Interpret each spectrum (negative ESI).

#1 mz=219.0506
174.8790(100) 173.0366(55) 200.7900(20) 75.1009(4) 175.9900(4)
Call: Tentative composition C8H11O7-. A better scan would help confirm this. Much of the strong signal is not assigned to this ion. tR 5.4 min. Collision energy 35.

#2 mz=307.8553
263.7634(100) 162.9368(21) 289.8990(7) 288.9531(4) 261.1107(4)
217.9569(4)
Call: Reads as inorganic or metal-containing ion. tR 5.5 min. Collision energy 35.

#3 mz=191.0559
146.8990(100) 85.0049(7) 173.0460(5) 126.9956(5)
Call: Tentative composition C7H11O6-. A better scan would help confirm this. Much of the strong signal is not assigned to this ion. The spectrum may be mixed. tR 5.4 min. Collision energy 35.

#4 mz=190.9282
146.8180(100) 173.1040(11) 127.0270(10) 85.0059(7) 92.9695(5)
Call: Reads as inorganic or metal-containing ion. The spectrum may be mixed. tR 5.7 min. Collision energy 35.

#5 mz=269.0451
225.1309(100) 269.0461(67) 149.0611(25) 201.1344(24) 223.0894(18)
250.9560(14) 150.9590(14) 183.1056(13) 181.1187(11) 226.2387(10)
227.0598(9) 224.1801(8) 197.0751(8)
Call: Tentative composition C15H9O5-. A better scan would help confirm this. Much of the strong signal is not assigned to this ion. tR 5.6 min. Collision energy 35.

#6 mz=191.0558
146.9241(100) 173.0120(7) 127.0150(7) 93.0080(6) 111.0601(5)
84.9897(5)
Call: Tentative composition C7H11O6-. A better scan would help confirm this. Much of the strong signal is not assigned to this ion. The spectrum may be mixed. tR 5.6 min. Collision energy 35.

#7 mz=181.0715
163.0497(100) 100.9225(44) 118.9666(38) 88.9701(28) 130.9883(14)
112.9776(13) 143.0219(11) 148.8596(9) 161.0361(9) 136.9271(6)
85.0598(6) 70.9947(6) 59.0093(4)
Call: Tentative composition C6H13O6-. A better scan would help confirm this. Much of the strong signal is not assigned to this ion. tR 5.7 min. Collision energy 35.

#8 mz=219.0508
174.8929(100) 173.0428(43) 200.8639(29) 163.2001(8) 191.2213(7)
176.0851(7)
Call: Tentative composition C8H11O7-. Much of the strong signal is not assigned to this ion. tR 5.5 min. Collision energy 35.

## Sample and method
Listed for the study as a whole: Petroselinum crispum, blank sample
Acquired on: LTQ-FT (Thermo Fisher Scientific)
Sample metadata: organism: Petroselinum crispum; cultivar: Paramount; treatment: greenhouse grown; tissue: shoot
Title: LC-MS analysis of parsley
